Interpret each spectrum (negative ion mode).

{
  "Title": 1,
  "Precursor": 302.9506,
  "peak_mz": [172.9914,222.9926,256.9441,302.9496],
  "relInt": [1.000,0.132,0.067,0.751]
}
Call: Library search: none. Ranked ion formulas (unconfirmed): C8H9Cl2O6S- (100% of fragment height). Losses from the precursor: SO3 to 222.9926. Energy setting: 10.

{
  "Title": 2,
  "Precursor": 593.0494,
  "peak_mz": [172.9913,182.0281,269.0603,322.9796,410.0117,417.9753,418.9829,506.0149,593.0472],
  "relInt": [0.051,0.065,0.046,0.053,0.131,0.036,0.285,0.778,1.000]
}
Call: Reads as inorganic or metal-containing ion. This scan alone may not settle the call. Confidence 0.78. Energy setting: 15.

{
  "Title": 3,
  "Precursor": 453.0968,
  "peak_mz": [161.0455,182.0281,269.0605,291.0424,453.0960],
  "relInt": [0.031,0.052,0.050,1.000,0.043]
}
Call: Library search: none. Ranked ion formulas (unconfirmed): C20H22O10P- (100% of fragment height). Losses from the precursor: C6H10O5 to 291.0424. Energy setting: 15.

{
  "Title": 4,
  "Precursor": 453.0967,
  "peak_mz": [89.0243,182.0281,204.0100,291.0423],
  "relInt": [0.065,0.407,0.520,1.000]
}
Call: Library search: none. Ranked ion formulas (unconfirmed): C19H21N2O9S- (100% of fragment height). Losses from the precursor: C6H10O5 to 291.0423. By mass alone: 89.0243 C3H5O3-. Energy setting: 30.

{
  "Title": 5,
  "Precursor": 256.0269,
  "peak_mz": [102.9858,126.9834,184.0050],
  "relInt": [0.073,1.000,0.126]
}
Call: Reads as inorganic or metal-containing ion. Confidence 0.80. Energy setting: 30.

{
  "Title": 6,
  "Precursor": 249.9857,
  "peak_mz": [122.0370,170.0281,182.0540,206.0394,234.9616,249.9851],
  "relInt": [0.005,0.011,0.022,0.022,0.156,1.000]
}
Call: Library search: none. Ranked ion formulas (unconfirmed): C7H8NO5S2- (66% of fragment height). The first would be C7H9NO5S2 as [M-H]-. Energy setting: 10.

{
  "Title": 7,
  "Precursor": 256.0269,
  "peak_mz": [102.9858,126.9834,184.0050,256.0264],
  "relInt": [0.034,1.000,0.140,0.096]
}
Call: Reads as inorganic or metal-containing ion. Confidence 0.80. Energy setting: 25.

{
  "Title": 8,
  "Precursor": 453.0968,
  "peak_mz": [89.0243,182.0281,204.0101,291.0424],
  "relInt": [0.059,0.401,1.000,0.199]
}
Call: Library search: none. Ranked ion formulas (unconfirmed): C19H21N2O9S- (100% of fragment height). Losses from the precursor: C6H10O5 to 291.0424. By mass alone: 89.0243 C3H5O3-. Energy setting: 40.

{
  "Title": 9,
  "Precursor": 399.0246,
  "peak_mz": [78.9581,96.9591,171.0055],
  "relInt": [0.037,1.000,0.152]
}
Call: Reads as inorganic or metal-containing ion. Confidence 0.80. Energy setting: 30.

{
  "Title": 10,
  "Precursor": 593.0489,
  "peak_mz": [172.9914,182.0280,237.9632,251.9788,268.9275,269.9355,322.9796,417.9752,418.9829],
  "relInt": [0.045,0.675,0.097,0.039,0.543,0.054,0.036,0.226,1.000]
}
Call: Reads as inorganic or metal-containing ion. Confidence 0.80. Energy setting: 40.

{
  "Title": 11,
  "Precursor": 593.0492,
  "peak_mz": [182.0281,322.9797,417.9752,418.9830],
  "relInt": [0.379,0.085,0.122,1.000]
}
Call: Reads as inorganic or metal-containing ion. Confidence 0.80. Energy setting: 30.

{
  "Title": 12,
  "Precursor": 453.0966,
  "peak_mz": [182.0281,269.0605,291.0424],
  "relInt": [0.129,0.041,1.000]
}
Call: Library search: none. Ranked ion formulas (unconfirmed): C23H21N2O4S2- (96% of fragment height). Losses from the precursor: C6H10O5 to 291.0424. Energy setting: 20.

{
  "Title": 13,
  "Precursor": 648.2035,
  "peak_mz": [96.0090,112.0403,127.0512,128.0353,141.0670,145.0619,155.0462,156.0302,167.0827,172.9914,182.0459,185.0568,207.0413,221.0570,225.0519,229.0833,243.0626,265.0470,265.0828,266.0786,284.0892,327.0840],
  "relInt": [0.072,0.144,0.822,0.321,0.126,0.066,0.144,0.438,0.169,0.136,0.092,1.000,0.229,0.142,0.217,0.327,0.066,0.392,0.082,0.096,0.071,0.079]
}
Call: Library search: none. Formula: undetermined. By mass alone: 128.0353 C5H6NO3-, 112.0403 C5H6NO2-, 96.0090 C4H2NO2-. Energy setting: 40.

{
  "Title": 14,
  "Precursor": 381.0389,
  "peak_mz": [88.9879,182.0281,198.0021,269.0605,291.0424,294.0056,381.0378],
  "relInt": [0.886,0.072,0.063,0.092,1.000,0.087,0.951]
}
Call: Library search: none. Ranked ion formulas (unconfirmed): C15H13N2O8S- (100% of fragment height). Energy setting: 10.

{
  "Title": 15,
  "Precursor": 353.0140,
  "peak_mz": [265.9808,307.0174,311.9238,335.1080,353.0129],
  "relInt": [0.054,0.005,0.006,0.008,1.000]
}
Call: Reads as inorganic or metal-containing ion. Confidence 0.80. Energy setting: 10.

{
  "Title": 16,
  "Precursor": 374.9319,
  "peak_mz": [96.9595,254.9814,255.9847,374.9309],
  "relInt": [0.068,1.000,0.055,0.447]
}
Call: Reads as inorganic or metal-containing ion. Confidence 0.80. Energy setting: 10.

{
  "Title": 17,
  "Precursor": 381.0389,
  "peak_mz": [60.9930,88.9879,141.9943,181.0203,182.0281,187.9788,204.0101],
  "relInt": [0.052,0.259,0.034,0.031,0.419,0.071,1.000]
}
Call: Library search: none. Ranked ion formulas (unconfirmed): C15H13N2O8S- (100% of fragment height). Energy setting: 40.

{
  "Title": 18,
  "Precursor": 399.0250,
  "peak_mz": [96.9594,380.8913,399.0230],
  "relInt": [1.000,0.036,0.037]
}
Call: Reads as inorganic or metal-containing ion. This scan alone may not settle the call. Confidence 0.78. Energy setting: 10.

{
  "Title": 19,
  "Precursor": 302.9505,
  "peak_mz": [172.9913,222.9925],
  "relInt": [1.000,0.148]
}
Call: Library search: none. Ranked ion formulas (unconfirmed): C8H9Cl2O6S- (100% of fragment height); C10H6Cl2N2O3P- (100% of fragment height). Losses from the precursor: SO3 to 222.9925. Energy setting: 20.

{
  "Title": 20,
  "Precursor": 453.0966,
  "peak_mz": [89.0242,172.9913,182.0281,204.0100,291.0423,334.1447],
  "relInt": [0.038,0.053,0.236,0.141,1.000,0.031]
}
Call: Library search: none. Ranked ion formulas (unconfirmed): C23H21N2O4S2- (97% of fragment height). Losses from the precursor: C6H10O5 to 291.0423. Energy setting: 25.

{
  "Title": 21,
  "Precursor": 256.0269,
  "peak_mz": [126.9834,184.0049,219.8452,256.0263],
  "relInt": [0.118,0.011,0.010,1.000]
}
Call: Reads as inorganic or metal-containing ion. Confidence 0.80. Energy setting: 10.

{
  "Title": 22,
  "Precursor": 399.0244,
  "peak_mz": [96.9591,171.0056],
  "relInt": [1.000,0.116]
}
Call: Reads as inorganic or metal-containing ion. Confidence 0.80. Energy setting: 25.

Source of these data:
Species named by the depositors: Homo sapiens
Data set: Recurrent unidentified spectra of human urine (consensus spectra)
